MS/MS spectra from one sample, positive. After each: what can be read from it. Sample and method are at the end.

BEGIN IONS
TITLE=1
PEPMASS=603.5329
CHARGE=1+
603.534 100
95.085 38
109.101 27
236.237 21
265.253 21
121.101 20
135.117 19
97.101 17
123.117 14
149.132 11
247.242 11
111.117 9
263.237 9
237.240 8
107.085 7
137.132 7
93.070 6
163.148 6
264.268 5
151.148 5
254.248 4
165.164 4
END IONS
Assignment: Ion C39H71O4+, likely [M+H-H2O]+ of C39H72O5; structure open. Likely class: Glycerolipids. Estimated probability 0.87. RT = 1413 s.
Assigned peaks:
  603.534 C39H71O4+ precursor
  265.253 C18H33O+
  263.237 C18H31O+
  247.242 C18H31+
  165.164 C12H21+
  163.148 C12H19+
  151.148 C11H19+
  149.132 C11H17+
  137.132 C10H17+
  135.117 C10H15+
  123.117 C9H15+
  121.101 C9H13+
  111.117 C8H15+
  109.101 C8H13+
  107.085 C8H11+
  97.101 C7H13+
  95.085 C7H11+
  93.070 C7H9+

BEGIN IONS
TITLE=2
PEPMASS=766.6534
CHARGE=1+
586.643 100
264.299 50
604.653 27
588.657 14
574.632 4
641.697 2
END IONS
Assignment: Ion formula C46H88NO7+; adduct and structure open. A better scan would help confirm this. RT = 1415 s

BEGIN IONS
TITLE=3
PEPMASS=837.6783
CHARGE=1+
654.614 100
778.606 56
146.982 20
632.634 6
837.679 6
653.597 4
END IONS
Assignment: Probably SM 42:1;O2, C47H95N2O6P, as [M+Na]+. Estimated probability 0.83. RT = 1418 s.
Assigned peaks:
  837.679 C47H95N2NaO6P+ precursor
  778.606 C44H86NNaO6P+ loss of C3H9N
  654.614 C42H81NNaO2+ loss of C5H14NO4P
  632.634 C42H82NO2+
  146.982 C2H5NaO4P+

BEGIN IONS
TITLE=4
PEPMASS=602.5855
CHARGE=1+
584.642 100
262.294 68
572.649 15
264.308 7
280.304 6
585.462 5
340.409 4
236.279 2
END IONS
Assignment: Ion formula C40H76NO2+; adduct and structure open. A better scan would help confirm this. Some main peaks are unassigned, so the spectrum may be mixed. RT = 1425 s

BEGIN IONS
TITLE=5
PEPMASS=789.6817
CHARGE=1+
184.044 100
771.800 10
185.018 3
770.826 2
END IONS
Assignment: Ion C45H94N2O6P+, likely [M+H]+ of C45H93N2O6P; structure open. A better scan would help confirm this. Estimated probability 0.85. RT = 1427 s

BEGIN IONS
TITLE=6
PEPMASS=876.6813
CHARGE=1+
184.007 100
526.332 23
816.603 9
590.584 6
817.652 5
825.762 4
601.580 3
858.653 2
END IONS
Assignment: Best ion formula, uncertain: C52H95NO7P+. A better scan would help confirm this. Estimated probability 0.79. RT = 1428 s.
Assigned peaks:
  590.584 C39H76NO2+

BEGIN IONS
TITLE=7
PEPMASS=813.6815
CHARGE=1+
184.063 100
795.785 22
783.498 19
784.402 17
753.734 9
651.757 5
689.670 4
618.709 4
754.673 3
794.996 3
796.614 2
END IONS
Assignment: Probably SM 42:2;O2, C47H93N2O6P, as [M+H]+. Estimated probability 0.81. RT = 1432 s.
Assigned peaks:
  184.063 C11H8N2O+•

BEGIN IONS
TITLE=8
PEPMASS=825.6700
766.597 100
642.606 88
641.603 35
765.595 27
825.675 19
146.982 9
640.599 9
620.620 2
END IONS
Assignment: Probably SM 41:1;O2, C46H93N2O6P, as [M+Na]+. What was isolated is the M+2 isotope of that ion. Estimated probability 0.75. RT = 1433 s

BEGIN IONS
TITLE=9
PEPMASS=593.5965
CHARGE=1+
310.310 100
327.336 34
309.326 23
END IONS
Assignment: Likely CCCCCCCCCCCCCCCCCC(=O)NCCNC(=O)CCCCCCCCCCCCCCCCC or a close isomer (C38H76N2O2, [M+H]+). Likely class: Fatty Acyls. Estimated probability 0.75. RT = 1438 s.
Possible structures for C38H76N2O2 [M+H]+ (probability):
  CCCCCCCCCCCCCCCCCC(=O)NCCNC(=O)CCCCCCCCCCCCCCCCC, p=75%
  none of these, p=25%
Assigned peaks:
  327.336 C20H43N2O+
  310.310 C20H40NO+
  309.326 C20H41N2+

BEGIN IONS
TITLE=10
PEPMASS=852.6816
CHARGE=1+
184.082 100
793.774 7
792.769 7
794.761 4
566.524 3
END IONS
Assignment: Best ion formula, uncertain: C50H95NO7P+. A better scan would help confirm this. RT = 1439 s

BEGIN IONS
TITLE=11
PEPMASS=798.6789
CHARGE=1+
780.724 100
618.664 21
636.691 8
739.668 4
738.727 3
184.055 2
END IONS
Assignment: Ion formula C47H92NO8+; adduct and structure open. A better scan would help confirm this. Some main peaks are unassigned, so the spectrum may be mixed. RT = 1442 s

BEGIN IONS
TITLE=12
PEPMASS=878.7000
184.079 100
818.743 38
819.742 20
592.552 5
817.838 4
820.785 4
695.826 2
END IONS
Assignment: Best ion formula, uncertain: C52H97NO7P+. A better scan would help confirm this. Some main peaks are unassigned, so the spectrum may be mixed. RT = 1444 s

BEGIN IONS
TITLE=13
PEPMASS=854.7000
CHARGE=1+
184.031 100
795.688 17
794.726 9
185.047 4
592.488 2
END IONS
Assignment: Best ion formula, uncertain: C50H97NO7P+. A better scan would help confirm this. Estimated probability 0.69. RT = 1445 s

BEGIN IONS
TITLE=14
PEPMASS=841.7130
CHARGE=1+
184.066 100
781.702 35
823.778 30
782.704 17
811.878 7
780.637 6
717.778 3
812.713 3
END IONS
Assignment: Best ion formula, uncertain: C49H98N2O6P+. A better scan would help confirm this. RT = 1452 s

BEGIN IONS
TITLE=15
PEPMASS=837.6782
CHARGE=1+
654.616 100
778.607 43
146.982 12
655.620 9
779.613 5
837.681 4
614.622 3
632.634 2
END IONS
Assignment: Probably SM 42:1;O2, C47H95N2O6P, as [M+Na]+. Estimated probability 0.82. RT = 1457 s.
Assigned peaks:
  837.681 C47H95N2NaO6P+ precursor
  778.607 C44H86NNaO6P+ loss of C3H9N
  146.982 C2H5NaO4P+

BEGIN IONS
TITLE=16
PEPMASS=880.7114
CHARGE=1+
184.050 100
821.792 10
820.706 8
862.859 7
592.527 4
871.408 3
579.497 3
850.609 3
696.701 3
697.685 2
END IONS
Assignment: Best ion formula, uncertain: C52H99NO7P+. A better scan would help confirm this. RT = 1459 s

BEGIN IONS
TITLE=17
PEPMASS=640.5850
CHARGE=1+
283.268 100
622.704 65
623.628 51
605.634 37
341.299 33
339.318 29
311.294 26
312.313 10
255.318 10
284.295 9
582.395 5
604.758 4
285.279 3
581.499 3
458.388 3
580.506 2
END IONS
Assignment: Best ion formula, uncertain: C39H78NO5+. Some main peaks are unassigned, so the spectrum may be mixed. RT = 1463 s

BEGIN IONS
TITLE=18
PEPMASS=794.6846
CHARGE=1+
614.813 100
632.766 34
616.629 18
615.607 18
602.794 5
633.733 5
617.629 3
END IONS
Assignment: Best ion formula, uncertain: C48H92NO7+. Some main peaks are unassigned, so the spectrum may be mixed. RT = 1467 s

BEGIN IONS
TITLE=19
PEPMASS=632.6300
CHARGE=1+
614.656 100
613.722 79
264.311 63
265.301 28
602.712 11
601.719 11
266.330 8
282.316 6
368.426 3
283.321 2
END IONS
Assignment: Reads as inorganic or metal-containing ion. A better scan would help confirm this. Estimated probability 0.78. RT = 1470 s

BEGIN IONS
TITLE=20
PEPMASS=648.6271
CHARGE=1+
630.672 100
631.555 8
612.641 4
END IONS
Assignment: Ion formula C42H82NO3+; adduct and structure open. A better scan would help confirm this. Some main peaks are unassigned, so the spectrum may be mixed. RT = 1472 s

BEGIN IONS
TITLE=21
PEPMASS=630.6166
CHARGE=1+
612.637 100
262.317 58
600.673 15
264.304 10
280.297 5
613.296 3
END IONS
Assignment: Best ion formula, uncertain: C42H80NO2+. Another ion of the same compound would help confirm this. Some main peaks are unassigned, so the spectrum may be mixed. RT = 1479 s

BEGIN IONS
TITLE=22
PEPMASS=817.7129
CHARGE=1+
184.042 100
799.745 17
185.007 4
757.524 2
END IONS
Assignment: Ion formula C47H98N2O6P+; adduct and structure open. A better scan would help confirm this. RT = 1480 s

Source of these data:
Mass spectrometer: LTQ Velos ETD
Run details: method: LC-MS/MS lipidomics, positive mode; run type: pooled QC
Data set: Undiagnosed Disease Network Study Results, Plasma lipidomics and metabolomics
